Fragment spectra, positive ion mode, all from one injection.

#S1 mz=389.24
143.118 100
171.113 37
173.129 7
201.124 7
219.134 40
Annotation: Low-mass fragments fit 173.129 C8H17N2O2+, 171.113 C8H15N2O2+, 143.118 C7H15N2O+. RT = 74 s

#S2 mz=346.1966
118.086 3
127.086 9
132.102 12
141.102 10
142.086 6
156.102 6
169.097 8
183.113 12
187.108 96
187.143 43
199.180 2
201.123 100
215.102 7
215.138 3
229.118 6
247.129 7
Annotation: Low-mass fragments fit 156.102 C8H14NO2+, 141.102 C7H13N2O+, 132.102 C6H14NO2+, 127.086 C6H11N2O+. RT = 66 s

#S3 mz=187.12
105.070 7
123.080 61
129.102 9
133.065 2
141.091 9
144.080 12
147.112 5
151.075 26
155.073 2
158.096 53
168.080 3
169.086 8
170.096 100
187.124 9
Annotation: Low-mass fragments fit 141.091 C8H13O2+, 129.102 C6H13N2O+, 105.070 C8H9+. RT = 75 s

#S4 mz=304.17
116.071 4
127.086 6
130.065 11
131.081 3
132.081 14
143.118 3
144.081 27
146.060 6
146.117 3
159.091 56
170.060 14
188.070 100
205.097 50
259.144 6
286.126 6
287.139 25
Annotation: Low-mass fragments fit 144.081 C10H10N+, 132.081 C9H10N+, 130.065 C9H8N+, 127.086 C6H11N2O+. RT = 71 s

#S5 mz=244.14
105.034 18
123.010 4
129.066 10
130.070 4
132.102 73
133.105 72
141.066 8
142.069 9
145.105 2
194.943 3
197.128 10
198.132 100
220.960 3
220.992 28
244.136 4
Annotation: Low-mass fragments fit 141.066 C6H9N2O2+, 129.066 C5H9N2O2+. RT = 91 s

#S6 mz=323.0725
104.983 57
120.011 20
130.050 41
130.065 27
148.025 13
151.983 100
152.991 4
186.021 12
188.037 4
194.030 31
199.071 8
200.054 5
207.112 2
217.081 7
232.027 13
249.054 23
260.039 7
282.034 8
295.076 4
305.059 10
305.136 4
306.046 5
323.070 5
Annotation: Low-mass fragments fit 130.050 C5H8NO3+. RT = 74 s

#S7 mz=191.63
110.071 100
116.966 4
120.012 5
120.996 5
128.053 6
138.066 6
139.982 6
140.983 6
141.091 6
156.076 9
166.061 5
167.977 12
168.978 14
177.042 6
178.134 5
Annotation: No annotation. RT = 75 s

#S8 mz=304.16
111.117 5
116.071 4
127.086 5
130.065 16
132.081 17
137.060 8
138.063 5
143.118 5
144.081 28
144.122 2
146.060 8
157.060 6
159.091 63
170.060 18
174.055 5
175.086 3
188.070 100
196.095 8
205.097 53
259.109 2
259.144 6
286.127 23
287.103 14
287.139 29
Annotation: Low-mass fragments fit 159.091 C10H11N2+, 157.060 C6H9N2O3+, 143.118 C7H15N2O+. RT = 59 s

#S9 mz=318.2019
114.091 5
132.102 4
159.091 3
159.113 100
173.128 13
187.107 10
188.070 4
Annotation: Low-mass fragments fit 173.128 C8H17N2O2+, 159.113 C7H15N2O2+, 114.091 C6H12NO+. RT = 65 s

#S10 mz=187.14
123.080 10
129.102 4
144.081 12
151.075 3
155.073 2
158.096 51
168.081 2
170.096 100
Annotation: Not annotated. RT = 86 s

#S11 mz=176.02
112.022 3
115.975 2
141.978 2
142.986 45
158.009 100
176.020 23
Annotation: No annotation. RT = 64 s

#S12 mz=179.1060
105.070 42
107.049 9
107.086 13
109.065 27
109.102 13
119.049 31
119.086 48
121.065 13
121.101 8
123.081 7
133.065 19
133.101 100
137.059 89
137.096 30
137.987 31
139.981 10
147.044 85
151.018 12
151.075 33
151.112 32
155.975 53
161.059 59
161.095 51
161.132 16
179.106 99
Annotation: Low-mass fragments fit 151.112 C10H15O+, 137.096 C9H13O+, 133.101 C10H13+, 123.081 C8H11O+, 121.065 C8H9O+, 119.086 C9H11+, 109.102 C8H13+, 109.065 C7H9O+, 107.086 C8H11+, 107.049 C7H7O+, 105.070 C8H9+. RT = 83 s

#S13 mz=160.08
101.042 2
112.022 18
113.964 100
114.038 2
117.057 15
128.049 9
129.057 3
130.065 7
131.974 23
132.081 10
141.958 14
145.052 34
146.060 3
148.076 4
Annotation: Unassigned. RT = 77 s

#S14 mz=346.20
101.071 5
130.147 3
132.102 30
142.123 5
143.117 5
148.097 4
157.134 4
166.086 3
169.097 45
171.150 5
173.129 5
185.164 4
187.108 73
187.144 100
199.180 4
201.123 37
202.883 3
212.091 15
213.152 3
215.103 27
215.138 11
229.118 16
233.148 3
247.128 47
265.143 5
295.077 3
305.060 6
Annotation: Low-mass fragments fit 169.097 C8H13N2O2+, 143.117 C7H15N2O+, 142.123 C8H16NO+, 132.102 C6H14NO2+. RT = 92 s

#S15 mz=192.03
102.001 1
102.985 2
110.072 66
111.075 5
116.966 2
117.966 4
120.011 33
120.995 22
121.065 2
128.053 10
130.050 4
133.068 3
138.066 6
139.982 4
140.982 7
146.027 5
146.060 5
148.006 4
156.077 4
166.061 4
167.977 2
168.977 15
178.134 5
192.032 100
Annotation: Low-mass fragments fit 130.050 C5H8NO3+. RT = 83 s

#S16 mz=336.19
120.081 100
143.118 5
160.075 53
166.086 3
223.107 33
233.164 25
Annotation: Low-mass fragments fit 120.081 C8H10N+. RT = 74 s

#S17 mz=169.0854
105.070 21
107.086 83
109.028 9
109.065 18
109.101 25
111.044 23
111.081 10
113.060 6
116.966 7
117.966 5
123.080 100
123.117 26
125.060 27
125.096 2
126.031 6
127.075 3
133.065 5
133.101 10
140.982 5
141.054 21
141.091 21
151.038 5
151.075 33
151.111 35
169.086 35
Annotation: Low-mass fragments fit 141.091 C8H13O2+, 125.060 C7H9O2+, 123.080 C8H11O+, 113.060 C6H9O2+, 111.081 C7H11O+, 111.044 C6H7O2+, 109.101 C8H13+, 109.065 C7H9O+, 109.028 C6H5O2+, 107.086 C8H11+, 105.070 C8H9+. RT = 66 s

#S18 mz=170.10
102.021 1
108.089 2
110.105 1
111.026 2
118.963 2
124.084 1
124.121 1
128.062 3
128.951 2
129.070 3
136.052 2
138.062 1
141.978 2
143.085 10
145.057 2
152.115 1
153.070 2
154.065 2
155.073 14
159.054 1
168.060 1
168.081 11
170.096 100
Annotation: Not annotated. RT = 91 s

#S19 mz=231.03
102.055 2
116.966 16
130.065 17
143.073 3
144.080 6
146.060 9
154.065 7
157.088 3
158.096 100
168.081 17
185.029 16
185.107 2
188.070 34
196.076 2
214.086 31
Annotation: Low-mass fragments fit 130.065 C9H8N+. RT = 63 s

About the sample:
Organisms in the study include: Homo sapiens, Felis catus
Mass spectrometer: qExactive
Study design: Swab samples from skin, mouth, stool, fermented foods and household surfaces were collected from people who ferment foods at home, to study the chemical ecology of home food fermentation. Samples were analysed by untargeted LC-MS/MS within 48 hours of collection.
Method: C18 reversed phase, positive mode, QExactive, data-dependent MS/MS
Extract: 70% methanol swab extract
Project: Fermentation Festival Samples GNPS
